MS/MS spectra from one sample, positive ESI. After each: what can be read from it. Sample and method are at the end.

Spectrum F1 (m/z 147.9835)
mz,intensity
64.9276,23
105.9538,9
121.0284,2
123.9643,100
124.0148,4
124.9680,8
Reads as inorganic or metal-containing ion. (p = 0.80). It comes off at 10.4 min.

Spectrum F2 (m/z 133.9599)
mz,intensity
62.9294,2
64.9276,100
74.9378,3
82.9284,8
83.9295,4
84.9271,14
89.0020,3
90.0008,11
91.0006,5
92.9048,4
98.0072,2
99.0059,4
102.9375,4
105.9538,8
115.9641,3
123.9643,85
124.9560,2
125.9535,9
Reads as inorganic or metal-containing ion. (p = 0.80). It comes off at 10.4 min.

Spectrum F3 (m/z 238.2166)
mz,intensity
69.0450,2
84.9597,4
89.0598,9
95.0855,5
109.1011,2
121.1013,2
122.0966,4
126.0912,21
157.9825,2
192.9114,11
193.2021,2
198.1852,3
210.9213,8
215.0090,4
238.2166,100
Best ion formula, uncertain: C15H28NO+. The call may need more than this one scan. It comes off at 10.4 min.

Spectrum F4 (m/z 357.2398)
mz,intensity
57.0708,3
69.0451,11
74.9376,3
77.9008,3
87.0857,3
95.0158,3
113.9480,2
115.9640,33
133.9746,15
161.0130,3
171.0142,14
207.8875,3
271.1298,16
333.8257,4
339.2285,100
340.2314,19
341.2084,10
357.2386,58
Precursor loses H2O to 339.2285. No confident formula. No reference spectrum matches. It comes off at 10.5 min.

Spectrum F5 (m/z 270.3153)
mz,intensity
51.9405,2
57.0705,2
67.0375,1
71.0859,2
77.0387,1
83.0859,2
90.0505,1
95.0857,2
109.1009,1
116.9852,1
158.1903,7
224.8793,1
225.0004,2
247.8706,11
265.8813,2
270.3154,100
The ion is C18H40N+. It comes off at 10.5 min.

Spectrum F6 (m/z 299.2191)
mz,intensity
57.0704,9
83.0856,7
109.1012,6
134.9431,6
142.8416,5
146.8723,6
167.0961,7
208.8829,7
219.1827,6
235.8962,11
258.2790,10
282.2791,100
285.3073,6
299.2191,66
No confident formula. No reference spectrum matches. It comes off at 10.5 min.

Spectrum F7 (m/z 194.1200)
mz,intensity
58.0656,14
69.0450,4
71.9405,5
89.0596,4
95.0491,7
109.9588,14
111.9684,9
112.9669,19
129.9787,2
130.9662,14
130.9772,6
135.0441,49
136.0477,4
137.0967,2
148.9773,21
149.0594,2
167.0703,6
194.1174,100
C11H16NO2+; most likely C11H15NO2 as [M+H]+. No structure assigned. It comes off at 10.5 min.

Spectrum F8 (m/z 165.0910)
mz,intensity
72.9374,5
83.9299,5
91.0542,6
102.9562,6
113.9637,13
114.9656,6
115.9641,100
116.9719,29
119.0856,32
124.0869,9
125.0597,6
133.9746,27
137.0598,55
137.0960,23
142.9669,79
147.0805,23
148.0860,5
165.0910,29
C10H13O2+; most likely C10H12O2 as [M+H]+. No structure assigned. Much of the strong signal is not assigned to this ion. It comes off at 10.5 min.

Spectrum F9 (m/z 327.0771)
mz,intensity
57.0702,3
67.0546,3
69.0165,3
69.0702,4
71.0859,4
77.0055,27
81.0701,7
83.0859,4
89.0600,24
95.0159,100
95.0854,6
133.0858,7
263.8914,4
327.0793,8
Ranked ion formulas (unconfirmed): C15H16N2NaO3S+, score 0.11. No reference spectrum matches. It comes off at 10.5 min.

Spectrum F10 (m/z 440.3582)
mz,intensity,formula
57.0704,19,C4H9+
71.0858,20,C5H11+
85.1014,26,C6H13+
89.0598,100,C4H9O2+
117.0911,2,
133.0860,48,C6H13O3+
141.1645,3,
177.1121,14,C8H17O4+
229.2178,3,
283.1748,11,C12H27O7+
370.8190,2,
423.3286,14,
Tentatively CCCCCCCCCCOCCOCCOCCOCCOCCOCCO or a related isomer (C22H46O7, [M+NH4]+). Likely class: Organooxygen compounds. (p = 0.53). It comes off at 10.6 min.
Structure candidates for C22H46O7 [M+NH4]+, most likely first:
- 38% CCCCCCCCCCOCCOCCOCCOCCOCCOCCO
- 6% CC(C)CCCCCCCOCCOCCOCCOCCOCCOCCO
- 56% other

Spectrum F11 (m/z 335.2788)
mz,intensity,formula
57.0704,19,C4H9+
71.0858,21,C5H11+
81.0699,2,
83.0857,3,
85.1014,23,C6H13+
89.0598,100,
107.0703,8,C4H11O3+
133.0859,26,
151.0969,3,
177.1120,5,
195.1229,13,C8H19O5+
Tentatively 2-[2-[2-(2-decoxyethoxy)ethoxy]ethoxy]ethanol, CCCCCCCCCCOCCOCCOCCOCCO or a related isomer (C18H38O5, [M+H]+). Likely class: Organooxygen compounds. (p = 0.70). It comes off at 10.6 min.
Structure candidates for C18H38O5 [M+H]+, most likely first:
- 70% 2-[2-[2-(2-decoxyethoxy)ethoxy]ethoxy]ethanol, CCCCCCCCCCOCCOCCOCCOCCO
- 30% other

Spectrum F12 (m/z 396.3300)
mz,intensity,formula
57.0704,17,C4H9+
69.0704,3,
71.0859,17,C5H11+
85.1013,21,C6H13+
89.0598,64,C4H9O2+
133.0858,38,C6H13O3+
151.0965,3,
177.1119,5,C8H17O4+
210.1503,5,
239.1492,7,C10H23O6+
299.0234,4,
379.3134,100,
The ion is C20H46NO6+. Likely class: Organooxygen compounds. (p = 1.00). It comes off at 10.6 min.

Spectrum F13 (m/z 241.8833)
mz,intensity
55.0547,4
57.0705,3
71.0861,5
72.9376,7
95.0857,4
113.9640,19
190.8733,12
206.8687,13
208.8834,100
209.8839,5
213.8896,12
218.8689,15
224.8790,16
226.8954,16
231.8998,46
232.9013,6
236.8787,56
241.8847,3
Reads as inorganic or metal-containing ion. (p = 0.80). It comes off at 10.6 min.

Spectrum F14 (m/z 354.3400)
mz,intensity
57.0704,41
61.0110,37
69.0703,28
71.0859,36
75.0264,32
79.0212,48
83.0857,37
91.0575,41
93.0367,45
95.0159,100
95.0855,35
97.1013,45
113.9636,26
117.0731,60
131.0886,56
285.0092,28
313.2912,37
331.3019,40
No confident formula. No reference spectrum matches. It comes off at 10.6 min.

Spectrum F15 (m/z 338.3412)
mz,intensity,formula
57.0704,32,C4H9+
69.0703,55,C5H9+
71.0859,41,C5H11+
81.0701,17,C6H9+
83.0856,57,C6H11+
95.0856,51,C7H11+
97.1010,50,C7H13+
107.0856,14,C8H11+
109.1010,32,C8H13+
111.1167,36,C8H15+
114.0917,13,C6H12NO+
121.1009,29,C9H13+
135.1167,42,C10H15+
149.1327,33,C11H17+
157.0316,100,
303.3044,17,C22H39+ loss of H2O + NH3
321.3158,16,C22H41O+ loss of NH3
338.3433,94,C22H44NO+ precursor
The ion is C22H44NO+. (p = 1.00). It comes off at 10.6 min.

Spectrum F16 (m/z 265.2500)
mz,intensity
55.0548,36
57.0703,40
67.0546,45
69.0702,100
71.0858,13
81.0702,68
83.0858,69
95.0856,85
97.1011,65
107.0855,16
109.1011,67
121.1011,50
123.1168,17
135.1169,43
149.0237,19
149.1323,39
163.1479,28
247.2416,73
No confident formula. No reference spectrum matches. It comes off at 10.6 min.

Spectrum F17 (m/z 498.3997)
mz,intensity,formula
57.0705,25,C4H9+
71.0860,22,C5H11+
73.0650,5,C4H9O+
85.1014,27,C6H13+
87.0440,3,
89.0598,100,C4H9O2+
90.0628,2,
99.1171,3,
117.0911,3,
133.0860,50,C6H13O3+
177.1120,13,C8H17O4+
243.2313,5,C15H31O2+
327.2021,5,C14H31O8+
338.2923,3,
366.8959,3,
468.2169,3,
481.3711,9,
483.5862,3,
Tentatively CCCCCCCCCCCOCCOCCOCCOCCOCCOCCOCCO or a related isomer (C25H52O8, [M+NH4]+). Likely class: Organooxygen compounds. (p = 0.52). It comes off at 10.6 min.
Structure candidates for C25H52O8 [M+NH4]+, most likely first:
- 30% CCCCCCCCCCOCC(C)OCCOCCOCCOCCOCCOCCO
- 12% CCCCCCCCCCCOCCOCCOCCOCCOCCOCCOCCO
- 58% other

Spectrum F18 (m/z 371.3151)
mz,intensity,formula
57.0703,51,C4H9+ (*CCCC)
71.0856,39,C5H11+
89.0597,43,
91.0573,20,
101.0598,100,C5H9O2+
109.1009,11,C8H13+
111.0442,89,C6H7O2+
115.0860,10,
129.0545,92,C6H9O3+
133.0858,52,
136.0424,47,
138.0386,9,
147.0653,77,C6H11O4+
227.1290,9,
268.2624,19,
285.0101,11,
325.3302,36,
335.2944,12,C22H39O2+ loss of 2 H2O
Likely Di(2-ethylhexyl) adipate, CCCCC(CC)COC(=O)CCCCC(=O)OCC(CC)CCCC (C22H42O4, [M+H]+). Likely class: Fatty Acyls. (p = 0.81). It comes off at 10.6 min.
Structure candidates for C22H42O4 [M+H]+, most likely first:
- 81% Di(2-ethylhexyl) adipate, CCCCC(CC)COC(=O)CCCCC(=O)OCC(CC)CCCC
- 19% other

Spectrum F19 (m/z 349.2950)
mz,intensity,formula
57.0703,31,C4H9+
67.0546,2,
71.0858,21,C5H11+
81.0701,4,
83.0855,6,C6H11+
85.1012,25,C6H13+
89.0598,100,
95.0854,4,
97.1014,3,
107.0701,3,
109.1010,3,
123.1169,2,
133.0860,37,
135.1171,3,
151.0959,2,
177.1123,4,
195.1220,17,C8H19O5+
333.2779,4,
Likely 2-[2-[2-(2-undecoxyethoxy)ethoxy]ethoxy]ethanol, CCCCCCCCCCCOCCOCCOCCOCCO or a close isomer (C19H40O5, [M+H]+). Likely class: Organooxygen compounds. (p = 0.71). It comes off at 10.6 min.
Structure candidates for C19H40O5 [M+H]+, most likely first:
- 71% 2-[2-[2-(2-undecoxyethoxy)ethoxy]ethoxy]ethanol, CCCCCCCCCCCOCCOCCOCCOCCO
- 29% other

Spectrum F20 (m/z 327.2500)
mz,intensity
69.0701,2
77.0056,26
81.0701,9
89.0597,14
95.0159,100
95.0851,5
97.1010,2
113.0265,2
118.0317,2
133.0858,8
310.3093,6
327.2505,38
No confident formula. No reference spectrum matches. It comes off at 10.6 min.

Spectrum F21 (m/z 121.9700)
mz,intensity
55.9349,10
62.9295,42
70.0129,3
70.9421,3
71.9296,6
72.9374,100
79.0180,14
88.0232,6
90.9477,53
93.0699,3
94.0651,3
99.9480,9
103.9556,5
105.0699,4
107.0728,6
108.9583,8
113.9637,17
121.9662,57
Reads as inorganic or metal-containing ion. (p = 0.80). It comes off at 10.7 min.

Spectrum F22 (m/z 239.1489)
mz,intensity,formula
57.0704,6,C4H9+
67.0546,4,C5H7+
71.0494,6,C4H7O+
81.0699,5,C6H9+
83.0859,5,C6H11+
89.0598,100,C4H9O2+
95.0854,15,C7H11+
99.0438,9,C5H7O2+
109.1010,6,C8H13+
113.9636,6,
131.9744,8,
133.0861,27,C6H13O3+
173.0008,8,
174.9801,21,
176.0963,4,
181.0847,5,
186.9389,4,
197.9959,21,
Best ion formula, uncertain: C10H23O6+. May be an in-source fragment. (p = 0.79). It comes off at 10.7 min.

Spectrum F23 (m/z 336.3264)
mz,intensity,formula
55.0547,21,C4H7+
57.0704,29,C4H9+
67.0546,40,C5H7+
69.0702,57,C5H9+
71.0859,19,C5H11+
81.0701,82,C6H9+
83.0857,60,C6H11+
93.0697,21,C7H9+
95.0855,100,C7H11+
97.1012,51,C7H13+
109.1012,62,C8H13+
121.1011,27,C9H13+
123.1167,34,C9H15+
147.1170,18,C11H15+
149.1326,21,C11H17+
301.2881,47,C22H37+ loss of H2O + NH3
319.2992,71,C22H39O+ loss of NH3
336.3268,58,C22H42NO+ precursor
A weak lead: FA 22:2 amide, C22H41NO, [M+H]+. (p = 0.61). It comes off at 10.7 min.

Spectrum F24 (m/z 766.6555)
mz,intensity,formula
57.0703,16,C4H9+
67.0546,50,C5H7+
69.0703,14,C5H9+
71.0859,17,C5H11+
81.0699,26,C6H9+
83.0857,33,C6H11+
85.1014,17,C6H13+
95.0855,33,C7H11+
97.1014,18,C7H13+
109.1013,100,C8H13+
119.0854,8,C9H11+
121.1011,7,C9H13+
135.1161,8,C10H15+
173.1170,17,C9H17O3+
467.3732,54,C28H51O5+
493.3893,56,C30H53O5+
494.3964,8,
577.5184,16,C37H69O4+
Best ion formula, uncertain: C46H88NO7+. It comes off at 10.7 min.

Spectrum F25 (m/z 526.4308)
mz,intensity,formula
51.0040,3,
57.0703,23,C4H9+
67.0547,3,
71.0858,27,C5H11+
73.0651,8,C4H9O+
85.1012,18,C6H13+
87.0446,3,
89.0598,100,
97.1013,4,
99.1171,4,
117.0912,4,C6H13O2+
133.0859,43,
177.1120,20,
200.7987,4,
252.2688,3,
263.8164,3,
327.2012,5,C14H31O8+
Tentatively CCCCCCCCCCCCCOCCOCCOCCOCCOCCOCCOCCO or a related isomer (C27H56O8, [M+NH4]+). (p = 0.53). It comes off at 10.7 min.
Structure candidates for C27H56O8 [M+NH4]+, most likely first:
- 40% CCCCCCCCCCCCCOCCOCCOCCOCCOCCOCCOCCO
- 4% CC(C)CCCCCCCCCCOCCOCCOCCOCCOCCOCCOCCO
- 56% other

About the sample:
Mass spectrometer: Q Exactive
Run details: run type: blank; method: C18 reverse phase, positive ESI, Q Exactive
Data set: ABX 3D Mouse Plates 17-21
